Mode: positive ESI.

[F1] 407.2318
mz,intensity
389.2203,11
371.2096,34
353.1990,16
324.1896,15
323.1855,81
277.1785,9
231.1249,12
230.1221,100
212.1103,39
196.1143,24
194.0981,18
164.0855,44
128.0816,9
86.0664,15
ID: Neutral losses: H2O to 389.2203, 2 H2O to 371.2096, 3 H2O to 353.1990. Fragments with one fitting formula: 128.0816 C5H10N3O+. Ranked ion formulas (unconfirmed): C17H35N4O5S+ (score 0.08, explains 80%). Eluted at 118 s.

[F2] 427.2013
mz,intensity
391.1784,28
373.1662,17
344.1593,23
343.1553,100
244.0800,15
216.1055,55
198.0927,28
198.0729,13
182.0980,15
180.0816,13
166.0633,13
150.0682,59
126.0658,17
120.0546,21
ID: Neutral losses: 2 H2O to 391.1784. Fragments with one fitting formula: 126.0658 C5H8N3O+. Eluted at 118 s.

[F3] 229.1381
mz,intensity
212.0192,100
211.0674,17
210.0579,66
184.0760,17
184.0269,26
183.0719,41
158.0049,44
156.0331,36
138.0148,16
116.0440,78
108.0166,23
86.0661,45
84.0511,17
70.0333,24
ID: No confident match or formula. Eluted at 98 s.

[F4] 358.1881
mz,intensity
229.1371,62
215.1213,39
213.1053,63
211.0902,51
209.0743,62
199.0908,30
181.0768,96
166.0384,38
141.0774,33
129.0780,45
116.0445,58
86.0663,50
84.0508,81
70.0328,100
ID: Tentative composition C18H24N5O3+. Much of the strong signal is not assigned to this ion. Eluted at 94 s.

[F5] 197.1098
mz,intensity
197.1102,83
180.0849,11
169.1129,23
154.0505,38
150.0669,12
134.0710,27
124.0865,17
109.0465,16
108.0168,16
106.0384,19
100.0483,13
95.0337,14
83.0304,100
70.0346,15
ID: No confident match or formula. Eluted at 87 s.

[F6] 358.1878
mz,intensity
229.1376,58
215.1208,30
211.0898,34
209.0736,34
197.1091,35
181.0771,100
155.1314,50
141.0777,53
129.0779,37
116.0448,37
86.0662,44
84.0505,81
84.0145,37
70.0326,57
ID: Tentative composition C18H24N5O3+. Eluted at 98 s.

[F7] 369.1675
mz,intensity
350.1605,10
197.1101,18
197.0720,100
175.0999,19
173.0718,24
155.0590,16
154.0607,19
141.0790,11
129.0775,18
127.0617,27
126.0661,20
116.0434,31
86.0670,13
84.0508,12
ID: Fragments with one fitting formula: 154.0607 C6H8N3O2+, 126.0661 C5H8N3O+. Ranked ion formulas (unconfirmed): C18H21N6O3+ (score 0.09, explains 67%). Eluted at 107 s.

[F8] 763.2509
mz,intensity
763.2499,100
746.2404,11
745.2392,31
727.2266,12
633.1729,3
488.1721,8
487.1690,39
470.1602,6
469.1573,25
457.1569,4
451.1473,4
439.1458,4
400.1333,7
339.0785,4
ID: Neutral losses: H2O to 745.2392, 2 H2O to 727.2266. Eluted at 117 s.

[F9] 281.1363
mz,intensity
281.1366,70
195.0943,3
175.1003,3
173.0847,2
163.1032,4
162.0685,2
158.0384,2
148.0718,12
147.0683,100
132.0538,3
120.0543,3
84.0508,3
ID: No annotation. Eluted at 101 s.

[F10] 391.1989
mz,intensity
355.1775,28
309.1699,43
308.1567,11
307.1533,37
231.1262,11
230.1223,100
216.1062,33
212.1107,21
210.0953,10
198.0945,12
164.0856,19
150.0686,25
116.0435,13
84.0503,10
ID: Neutral losses: 2 H2O to 355.1775. Eluted at 96 s.

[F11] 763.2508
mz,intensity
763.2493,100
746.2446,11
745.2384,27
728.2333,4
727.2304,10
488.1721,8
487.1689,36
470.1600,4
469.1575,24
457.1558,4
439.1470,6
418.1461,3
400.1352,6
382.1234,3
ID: Neutral losses: H2O to 745.2384, 2 H2O to 727.2304. Eluted at 112 s.

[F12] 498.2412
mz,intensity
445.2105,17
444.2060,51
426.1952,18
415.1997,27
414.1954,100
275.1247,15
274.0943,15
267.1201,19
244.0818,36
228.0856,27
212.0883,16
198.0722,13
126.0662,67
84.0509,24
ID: Fragments with one fitting formula: 126.0662 C5H8N3O+. Eluted at 85 s.

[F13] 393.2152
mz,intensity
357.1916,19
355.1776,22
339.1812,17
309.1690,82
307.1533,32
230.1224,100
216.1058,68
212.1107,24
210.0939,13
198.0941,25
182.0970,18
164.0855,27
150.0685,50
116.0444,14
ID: Unknown. Eluted at 83 s.

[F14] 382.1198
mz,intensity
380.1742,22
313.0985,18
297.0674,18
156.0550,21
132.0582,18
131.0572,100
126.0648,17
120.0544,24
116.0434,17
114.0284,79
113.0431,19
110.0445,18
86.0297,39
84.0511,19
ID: Fragments with one fitting formula: 156.0550 C9H6N3+. Eluted at 117 s.

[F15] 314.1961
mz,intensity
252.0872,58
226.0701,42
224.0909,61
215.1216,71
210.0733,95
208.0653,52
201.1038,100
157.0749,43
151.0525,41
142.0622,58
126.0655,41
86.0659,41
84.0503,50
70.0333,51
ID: Fragments with one fitting formula: 126.0655 C5H8N3O+. Eluted at 100 s.

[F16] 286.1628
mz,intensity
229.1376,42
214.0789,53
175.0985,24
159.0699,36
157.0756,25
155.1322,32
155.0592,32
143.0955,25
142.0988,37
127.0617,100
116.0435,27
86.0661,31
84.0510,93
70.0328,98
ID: Unassigned. Eluted at 85 s.

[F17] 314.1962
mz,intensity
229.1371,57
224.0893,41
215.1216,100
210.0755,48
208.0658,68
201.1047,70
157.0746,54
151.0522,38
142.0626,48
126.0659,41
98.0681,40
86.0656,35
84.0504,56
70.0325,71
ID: Fragments with one fitting formula: 126.0659 C5H8N3O+. Eluted at 98 s.

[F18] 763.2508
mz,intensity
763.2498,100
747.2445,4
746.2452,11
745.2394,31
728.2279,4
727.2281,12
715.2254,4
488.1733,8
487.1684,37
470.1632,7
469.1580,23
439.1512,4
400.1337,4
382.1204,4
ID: Neutral losses: H2O to 745.2394, 2 H2O to 727.2281. Eluted at 111 s.

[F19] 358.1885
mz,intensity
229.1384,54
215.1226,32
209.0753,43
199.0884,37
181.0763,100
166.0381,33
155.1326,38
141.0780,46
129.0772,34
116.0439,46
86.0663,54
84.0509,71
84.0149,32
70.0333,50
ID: Tentative composition C18H24N5O3+. Much of the strong signal is not assigned to this ion. Eluted at 97 s.

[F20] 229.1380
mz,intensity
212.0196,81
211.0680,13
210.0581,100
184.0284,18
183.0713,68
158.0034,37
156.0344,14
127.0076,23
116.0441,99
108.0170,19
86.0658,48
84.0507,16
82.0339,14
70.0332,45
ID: No annotation. Eluted at 94 s.

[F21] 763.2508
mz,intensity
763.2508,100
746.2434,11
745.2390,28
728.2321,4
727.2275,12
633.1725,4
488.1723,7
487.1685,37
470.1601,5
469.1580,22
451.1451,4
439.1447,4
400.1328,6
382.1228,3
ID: Neutral losses: H2O to 745.2390, 2 H2O to 727.2275. Eluted at 116 s.

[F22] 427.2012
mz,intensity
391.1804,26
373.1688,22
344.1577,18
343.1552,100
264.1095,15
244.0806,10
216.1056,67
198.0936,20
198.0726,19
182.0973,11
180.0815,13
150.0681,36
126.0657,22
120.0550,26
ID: Neutral losses: 2 H2O to 391.1804, 3 H2O to 373.1688. Fragments with one fitting formula: 126.0657 C5H8N3O+, 120.0550 C6H6N3+. Eluted at 116 s.

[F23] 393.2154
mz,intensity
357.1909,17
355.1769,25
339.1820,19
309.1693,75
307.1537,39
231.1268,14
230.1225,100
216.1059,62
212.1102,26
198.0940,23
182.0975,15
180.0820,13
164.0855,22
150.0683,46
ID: Neutral losses: 3 H2O to 339.1820. Eluted at 85 s.

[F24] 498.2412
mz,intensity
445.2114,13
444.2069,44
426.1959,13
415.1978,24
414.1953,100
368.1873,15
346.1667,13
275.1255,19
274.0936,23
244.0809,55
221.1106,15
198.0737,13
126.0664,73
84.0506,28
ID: Neutral losses: 3 H2O to 444.2069. Eluted at 116 s.

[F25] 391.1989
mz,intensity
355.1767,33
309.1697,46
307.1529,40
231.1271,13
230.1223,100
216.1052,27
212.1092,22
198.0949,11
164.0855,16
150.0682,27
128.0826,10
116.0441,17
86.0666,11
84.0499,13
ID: Neutral losses: 2 H2O to 355.1767. Eluted at 98 s.

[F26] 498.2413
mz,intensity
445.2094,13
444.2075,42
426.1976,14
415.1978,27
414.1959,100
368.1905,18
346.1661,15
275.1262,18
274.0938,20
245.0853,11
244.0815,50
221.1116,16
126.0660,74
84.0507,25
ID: Neutral losses: 3 H2O to 444.2075. Fragments with one fitting formula: 126.0660 C5H8N3O+. Eluted at 117 s.

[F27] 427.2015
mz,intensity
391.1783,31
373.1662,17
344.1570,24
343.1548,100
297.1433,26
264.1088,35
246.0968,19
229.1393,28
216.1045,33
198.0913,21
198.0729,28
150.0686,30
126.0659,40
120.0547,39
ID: Neutral losses: 2 H2O to 391.1783. Fragments with one fitting formula: 126.0659 C5H8N3O+. Eluted at 113 s.

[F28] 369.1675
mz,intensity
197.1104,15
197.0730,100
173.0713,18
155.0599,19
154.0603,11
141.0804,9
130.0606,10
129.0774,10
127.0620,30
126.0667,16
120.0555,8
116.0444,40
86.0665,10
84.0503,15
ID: Fragments with one fitting formula: 154.0603 C6H8N3O2+, 120.0555 C6H6N3+. Eluted at 104 s.

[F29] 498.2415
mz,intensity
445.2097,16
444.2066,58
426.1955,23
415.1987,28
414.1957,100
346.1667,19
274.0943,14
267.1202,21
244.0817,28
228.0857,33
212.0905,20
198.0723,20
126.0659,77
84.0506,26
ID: Fragments with one fitting formula: 126.0659 C5H8N3O+. Eluted at 83 s.

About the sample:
Species: Amycolatopsis sp. AA4
Instrument: impact HD
Method: C18 reversed phase, positive ESI, Q-TOF (impact HD)
Extract: 50% methanol in water
Time: 4 days
Medium: ISP2 agar
Genome: CP024894
Strain: AA4
Project: Amycolatopsis sp AA4 - small dataset
